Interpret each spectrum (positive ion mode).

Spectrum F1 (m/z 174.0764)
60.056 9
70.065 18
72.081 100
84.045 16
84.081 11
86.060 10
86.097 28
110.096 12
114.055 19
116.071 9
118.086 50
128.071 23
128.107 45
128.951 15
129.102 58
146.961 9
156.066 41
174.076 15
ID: Mass differences fit H2O to 156.066, CH2O2 to 128.071, C2H4O2 to 114.055. Fragment formulas: 156.066 C7H10NO3+, 118.086 C5H12NO2+, 72.081 C4H10N+. Ion C7H12NO4+, likely [M+H]+ of C7H11NO4; structure open. (p = 0.80). RT 22 s.

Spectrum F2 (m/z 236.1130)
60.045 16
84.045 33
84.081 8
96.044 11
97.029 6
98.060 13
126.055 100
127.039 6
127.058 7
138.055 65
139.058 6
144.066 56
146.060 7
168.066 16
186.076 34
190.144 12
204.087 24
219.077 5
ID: Mass differences fit CH4O to 204.087. Main product ions: 144.066 C6H10NO3+, 138.055 C7H8NO2+, 126.055 C6H8NO2+. [M+H]+ of C9H17NO6; probably Methyl 2-acetamido-2-deoxy-glucopyranoside, COC1OC(CO)C(O)C(O)C1NC(C)=O or a near isomer. Class: Organooxygen compounds. (p = 0.83). RT 23 s.
Structure candidates for C9H17NO6 [M+H]+, most likely first: Methyl 2-acetamido-2-deoxy-glucopyranoside, COC1OC(CO)C(O)C(O)C1NC(C)=O 29%; COC1OC(CO)C(O)C(NC(C)=O)C1O 4%; COC1OC(C(O)CO)C(O)C1NC(C)=O 3%; none of these 64%

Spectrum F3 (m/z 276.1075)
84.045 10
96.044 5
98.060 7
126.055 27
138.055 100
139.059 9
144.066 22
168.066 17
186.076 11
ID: Mass differences fit C5H8O4 to 144.066. Fragments: 186.076 C8H12NO4+, 168.066 C8H10NO3+, 144.066 C6H10NO3+, 138.055 C7H8NO2+, 126.055 C6H8NO2+, 84.045 C4H6NO+. Likely N-Acetylmuramic Acid, CC(=O)NC1C(O)OC(CO)C(O)C1OC(C)C(=O)O (C11H19NO8, [M+H-H2O]+). Class: Organooxygen compounds. (p = 0.76). RT 23 s.
Structure candidates, most likely first: N-Acetylmuramic Acid, CC(=O)NC1C(O)OC(CO)C(O)C1OC(C)C(=O)O as [M+H-H2O]+ 76%; CC(O)=NC1C2OCC(O2)C(O)C1OC(C)C(=O)O as [M+H]+ 13%; none of these 11%

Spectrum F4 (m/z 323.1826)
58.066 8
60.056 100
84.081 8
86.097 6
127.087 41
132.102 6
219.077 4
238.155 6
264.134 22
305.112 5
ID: Assigned ions: 264.134 C13H18N3O3+, 127.087 C6H11N2O+, 58.066 C3H8N+. Ion formula probably C14H23N6O3+. (p = 0.58). RT 24 s.

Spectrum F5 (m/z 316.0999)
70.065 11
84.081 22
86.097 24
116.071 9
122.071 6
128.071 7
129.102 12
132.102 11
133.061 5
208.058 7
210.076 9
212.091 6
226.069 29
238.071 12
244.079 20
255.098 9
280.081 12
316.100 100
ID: Fragments: 226.069 C8H13NNaO5+, 86.097 C5H12N+. Ion C11H19NNaO8+, likely [M+Na]+ of C11H19NO8; structure open. (p = 0.75). RT 24 s.
Structure candidates for C11H19NO8 [M+Na]+, most likely first: N-Acetylmuramic Acid, CC(=O)NC1C(O)OC(CO)C(O)C1OC(C)C(=O)O 18%; CC(=O)N(C(=O)C(C)O)C1C(O)OC(CO)C(O)C1O (in silico) 3%; none of these 79%

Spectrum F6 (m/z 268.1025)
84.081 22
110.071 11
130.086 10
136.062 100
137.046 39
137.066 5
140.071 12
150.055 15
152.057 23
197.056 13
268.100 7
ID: Main product ions: 137.046 C5H5N4O+, 136.062 C5H6N5+. Likely Adenosine, Nc1ncnc2c1ncn2C1OC(CO)C(O)C1O (C10H13N5O4, [M+H]+). Class: Purine nucleosides. (p = 0.71). RT 24 s.
Structure candidates for C10H13N5O4 [M+H]+, most likely first: Adenosine, Nc1ncnc2c1ncn2C1OC(CO)C(O)C1O 71%; none of these 29%

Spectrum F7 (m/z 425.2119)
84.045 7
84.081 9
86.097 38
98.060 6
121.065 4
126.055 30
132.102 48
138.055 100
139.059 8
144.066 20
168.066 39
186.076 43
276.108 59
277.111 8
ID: Low-mass fragments fit 144.066 C6H10NO3+, 86.097 C5H12N+, 84.081 C5H10N+, 84.045 C4H6NO+. No confident formula. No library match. RT 25 s.

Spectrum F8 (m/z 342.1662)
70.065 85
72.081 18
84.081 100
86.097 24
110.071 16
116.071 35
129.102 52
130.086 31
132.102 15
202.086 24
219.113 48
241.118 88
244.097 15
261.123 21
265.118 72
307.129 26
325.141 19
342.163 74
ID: Reads as metal adduct ion. (p = 0.58). RT 25 s.

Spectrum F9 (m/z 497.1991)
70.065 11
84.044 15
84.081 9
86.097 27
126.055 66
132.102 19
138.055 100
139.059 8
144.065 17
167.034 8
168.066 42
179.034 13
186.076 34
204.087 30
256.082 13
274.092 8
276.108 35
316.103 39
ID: Fragment formulas: 168.066 C8H10NO3+, 138.055 C7H8NO2+, 126.055 C6H8NO2+. [M+H]+ of C19H32N2O13; probably (NAG)(NAM)-None, CC(=O)NC1C(OC2C(CO)OC(O)C(NC(C)=O)C2OC(C)C(=O)O)OC(CO)C(O)C1O or a near isomer. Class: Organooxygen compounds. (p = 0.72). RT 25 s.
Structure candidates for C19H32N2O13 [M+H]+, most likely first: (NAG)(NAM)-None, CC(=O)NC1C(OC2C(CO)OC(O)C(NC(C)=O)C2OC(C)C(=O)O)OC(CO)C(O)C1O 22%; beta-MurNAc-(1->4)-GlcpNAc, CC(=O)NC1C(O)OC(CO)C(OC2OC(CO)C(O)C(OC(C)C(=O)O)C2NC(C)=O)C1O 15%; none of these 63%

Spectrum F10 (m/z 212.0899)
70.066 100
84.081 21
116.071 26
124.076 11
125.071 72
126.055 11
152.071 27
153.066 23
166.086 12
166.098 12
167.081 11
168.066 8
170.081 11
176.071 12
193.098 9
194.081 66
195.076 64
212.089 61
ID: Ion formula probably C8H15NNaO4+. This ion alone may not settle the call. RT 26 s.

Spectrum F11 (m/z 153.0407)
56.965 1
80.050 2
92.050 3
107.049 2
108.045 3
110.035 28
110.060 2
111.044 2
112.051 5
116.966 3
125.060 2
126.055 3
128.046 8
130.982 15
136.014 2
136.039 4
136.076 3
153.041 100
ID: Mass differences fit HNCO to 110.035. Ion C5H5N4O2+, likely [M+H]+ of C5H4N4O2; structure open. RT 26 s.

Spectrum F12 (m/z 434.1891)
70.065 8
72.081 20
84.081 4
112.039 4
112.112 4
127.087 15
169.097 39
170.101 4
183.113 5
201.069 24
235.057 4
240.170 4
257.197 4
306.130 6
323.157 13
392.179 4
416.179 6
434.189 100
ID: Mass differences fit H2O to 416.179, C2H2O to 392.179. Assigned ions: 323.157 C12H27N4O2S2+, 169.097 C8H13N2O2+, 127.087 C6H11N2O+, 72.081 C4H10N+. Ion C17H32N5O4S2+, likely [M+H]+ of C17H31N5O4S2; structure open. Class: Carboxylic acids and derivatives. (p = 0.87). RT 26 s.

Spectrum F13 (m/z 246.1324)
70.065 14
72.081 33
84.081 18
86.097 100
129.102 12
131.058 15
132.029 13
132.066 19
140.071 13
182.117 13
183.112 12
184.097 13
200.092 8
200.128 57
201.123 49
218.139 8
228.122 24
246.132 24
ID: Mass differences fit H2O to 228.122, CH2O2 to 200.128, CH2O2 + H2O to 182.117, C6H10O5 to 84.081. Ion C11H20NO5+, likely [M+H]+ of C11H19NO5; structure open. Class: Carboxylic acids and derivatives. (p = 0.88). RT 26 s.
Structure candidates for C11H19NO5 [M+H]+, most likely first: CC(C)CC(C(=O)O)N1CC(O)CC1C(=O)O 11%; none of these 89%

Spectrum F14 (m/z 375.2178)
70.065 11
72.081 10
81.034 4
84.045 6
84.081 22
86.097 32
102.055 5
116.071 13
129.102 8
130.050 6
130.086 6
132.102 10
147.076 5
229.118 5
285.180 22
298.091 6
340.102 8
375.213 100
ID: Low-mass fragments fit 147.076 C5H11N2O3+, 130.050 C5H8NO3+, 116.071 C5H10NO2+, 86.097 C5H12N+, 84.081 C5H10N+, 84.045 C4H6NO+, 72.081 C4H10N+, 70.065 C4H8N+. No confident formula. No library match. RT 27 s.

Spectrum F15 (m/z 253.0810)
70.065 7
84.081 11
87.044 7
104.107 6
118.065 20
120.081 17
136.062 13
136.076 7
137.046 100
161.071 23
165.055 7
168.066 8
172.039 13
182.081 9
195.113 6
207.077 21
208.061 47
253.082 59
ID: Mass differences fit CH3NO to 208.061, CH2O2 to 207.077. Main product ions: 208.061 C10H10NO4+, 207.077 C10H11N2O3+, 172.039 C10H6NO2+, 161.071 C9H9N2O+, 120.081 C8H10N+, 118.065 C8H8N+. Ion C11H13N2O5+, likely [M+H]+ of C11H12N2O5; structure open. (p = 0.84). RT 27 s.

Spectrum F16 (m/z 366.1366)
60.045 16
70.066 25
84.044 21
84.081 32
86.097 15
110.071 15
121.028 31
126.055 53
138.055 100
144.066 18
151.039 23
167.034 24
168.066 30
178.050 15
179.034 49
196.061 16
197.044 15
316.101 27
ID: Ion formula probably C14H24NO10+. A better scan would help confirm this. (p = 0.58). RT 28 s.
Structure candidates for C14H23NO10 [M+H]+, most likely first: N-acetyl-9-O-acetyl-2-O-methyl-alpha-neuraminic acid, COC1(C(=O)O)CC(O)C(NC(C)=O)C(C(O)C(O)COC(C)=O)O1 19%; COC(COC(C)=O)C(O)C1OC(O)(C(=O)O)CC(O)C1NC(C)=O 4%; COC1(C(=O)O)CC(OC(C)=O)C(NC(C)=O)C(C(O)C(O)CO)O1 3%; none of these 74%

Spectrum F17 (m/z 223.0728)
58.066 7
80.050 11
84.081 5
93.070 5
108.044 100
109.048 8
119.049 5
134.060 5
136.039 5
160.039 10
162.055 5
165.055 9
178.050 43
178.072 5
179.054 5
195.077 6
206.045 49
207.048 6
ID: Fragments: 206.045 C10H8NO4+, 178.050 C9H8NO3+, 108.044 C6H6NO+. Ion C10H11N2O4+, likely [M+H]+ of C10H10N2O4; structure open. (p = 0.72). RT 28 s.

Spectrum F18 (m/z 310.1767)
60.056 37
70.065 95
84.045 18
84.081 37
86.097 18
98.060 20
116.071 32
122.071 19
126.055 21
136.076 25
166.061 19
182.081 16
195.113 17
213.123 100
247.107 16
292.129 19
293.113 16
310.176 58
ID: Peaks explained: 213.123 C10H17N2O3+, 70.065 C4H8N+. [M+H]+ of C15H23N3O4; a weak lead is Pro-Pro-Pro, O=C(O)C1CCCN1C(=O)C1CCCN1C(=O)C1CCCN1 or something close to it. Class: Polypeptides. (p = 0.69). RT 28 s.
Structure candidates for C15H23N3O4 [M+H]+, most likely first: Pro-Pro-Pro, O=C(O)C1CCCN1C(=O)C1CCCN1C(=O)C1CCCN1 69%; none of these 31%

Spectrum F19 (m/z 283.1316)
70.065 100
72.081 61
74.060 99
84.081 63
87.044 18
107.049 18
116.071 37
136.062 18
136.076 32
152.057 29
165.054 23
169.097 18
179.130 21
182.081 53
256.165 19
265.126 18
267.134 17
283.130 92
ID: Low-mass fragments fit 116.071 C5H10NO2+, 87.044 C4H7O2+, 84.081 C5H10N+, 74.060 C3H8NO+, 72.081 C4H10N+, 70.065 C4H8N+. No confident formula. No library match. RT 29 s.

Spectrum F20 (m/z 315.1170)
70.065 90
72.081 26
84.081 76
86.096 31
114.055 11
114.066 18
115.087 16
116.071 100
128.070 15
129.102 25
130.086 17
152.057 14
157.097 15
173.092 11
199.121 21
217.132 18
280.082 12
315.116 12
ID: Ion formula probably C13H19N2O7+. This ion alone may not settle the call. (p = 0.85). RT 29 s.

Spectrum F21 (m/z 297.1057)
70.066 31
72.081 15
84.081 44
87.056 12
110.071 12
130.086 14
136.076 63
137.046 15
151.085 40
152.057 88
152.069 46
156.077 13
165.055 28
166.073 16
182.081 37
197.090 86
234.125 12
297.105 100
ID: Peaks explained: 197.090 C7H14N2NaO3+, 182.081 C9H12NO3+, 152.069 C6H11NNaO2+, 151.085 C6H12N2NaO+, 136.076 C8H10NO+, 84.081 C5H10N+. Ion C11H18N2NaO6+, likely [M+Na]+ of C11H18N2O6; structure open. Class: Carboxylic acids and derivatives. (p = 0.88). RT 30 s.
Structure candidates for C11H18N2O6 [M+Na]+, most likely first: CC(=O)NCCCC(NC(=O)CCC(=O)O)C(=O)O (in silico) 12%; none of these 88%

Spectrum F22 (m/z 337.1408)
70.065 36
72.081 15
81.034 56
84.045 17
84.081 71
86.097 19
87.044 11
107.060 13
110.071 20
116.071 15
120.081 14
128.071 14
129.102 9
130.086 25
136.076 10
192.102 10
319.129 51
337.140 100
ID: Mass differences fit H2O to 319.129. Ion formula probably C16H21N2O6+. A better scan would help confirm this. (p = 0.58). RT 31 s.

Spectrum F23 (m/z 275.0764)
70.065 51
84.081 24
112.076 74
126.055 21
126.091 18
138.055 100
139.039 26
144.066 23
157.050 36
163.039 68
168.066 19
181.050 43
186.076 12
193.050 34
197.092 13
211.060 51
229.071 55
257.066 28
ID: Mass differences fit H2O to 257.066, CH2O2 to 229.071, CH2O2 + H2O to 211.060. Ion C10H12N4NaO4+, likely [M+Na]+ of C10H12N4O4; structure open. A better scan would help confirm this. (p = 0.80). RT 31 s.
Structure candidates for C10H12N4O4 [M+Na]+, most likely first: Deoxyinosine, O=c1[nH]cnc2c1ncn2C1CC(O)C(CO)O1 23%; none of these 77%

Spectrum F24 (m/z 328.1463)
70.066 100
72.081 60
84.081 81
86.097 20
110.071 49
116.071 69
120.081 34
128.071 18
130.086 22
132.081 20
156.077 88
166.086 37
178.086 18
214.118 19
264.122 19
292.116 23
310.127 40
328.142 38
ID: Low-mass fragments fit 132.081 C9H10N+, 120.081 C8H10N+, 116.071 C5H10NO2+, 86.097 C5H12N+, 84.081 C5H10N+, 72.081 C4H10N+, 70.066 C4H8N+. No confident formula. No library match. RT 31 s.

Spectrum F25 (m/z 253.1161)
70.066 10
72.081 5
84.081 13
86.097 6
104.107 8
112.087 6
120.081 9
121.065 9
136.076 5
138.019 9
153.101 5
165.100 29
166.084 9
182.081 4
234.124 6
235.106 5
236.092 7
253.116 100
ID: Mass differences fit H2O to 235.106. Main product ions: 166.084 C7H13NNaO2+, 165.100 C7H14N2NaO+, 138.019 C6H4NO3+, 121.065 C8H9O+, 84.081 C5H10N+, 70.066 C4H8N+. [M+Na]+ of C10H18N2O4; best candidate, uncertain: N,N'-Diacetyl-lysine, CC(=O)NCCCCC(NC(C)=O)C(=O)O. (p = 0.59). RT 32 s.
Structure candidates for C10H18N2O4 [M+Na]+, most likely first: N,N'-Diacetyl-lysine, CC(=O)NCCCCC(NC(C)=O)C(=O)O 59%; none of these 41%

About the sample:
Species: Mus musculus
Mass spectrometer: Q Exactive
Study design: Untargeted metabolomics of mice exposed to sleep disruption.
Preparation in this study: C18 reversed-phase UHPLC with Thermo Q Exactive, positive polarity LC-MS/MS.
Treatment: sleep disruption (group not specified)
Strain: C57BL/6N
Method: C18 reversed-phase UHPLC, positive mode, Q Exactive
Title: ONR MouseStudy
